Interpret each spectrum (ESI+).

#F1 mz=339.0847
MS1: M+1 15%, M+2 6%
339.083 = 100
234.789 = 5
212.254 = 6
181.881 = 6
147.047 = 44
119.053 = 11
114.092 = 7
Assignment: Ion formula C14H20KO7+; adduct and structure open. This ion alone may not settle the call. Retention 253 s. Collision energy 30.

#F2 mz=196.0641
196.064 = 100 <C6H14NO4S+ precursor>
95.086 = 12
84.044 = 15 <C4H6NO+ (C2H8O3S lost)>
81.070 = 13 <C6H9+ (H5NO4S lost)>
Assignment: Likely MES, O=S(=O)(O)CCN1CCOCC1 (C6H13NO4S, [M+H]+). This scan alone may not settle the call. The spectrum may be mixed. Retention 252 s. Collision energy 30.
Chance of each structure for C6H13NO4S [M+H]+: MES, O=S(=O)(O)CCN1CCOCC1 88%; something else 12%

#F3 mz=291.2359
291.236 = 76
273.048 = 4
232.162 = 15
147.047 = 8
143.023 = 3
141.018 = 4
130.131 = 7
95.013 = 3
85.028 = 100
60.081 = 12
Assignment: By mass alone: 85.028 C4H5O2+, 60.081 C3H10N+. Often a marker: 85.028 (the acylcarnitine marker); isomers are possible. No confident formula. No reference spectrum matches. The spectrum may be mixed. Retention 252 s. Collision energy 30.

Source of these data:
Sample origin: Arabidopsis thaliana
Acquired on: Thermo Q Exactive HF hybrid Orbitrap
Sample: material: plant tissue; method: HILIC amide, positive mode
Title: Arabidopsis Nit1 knockout metabolomics
Accession: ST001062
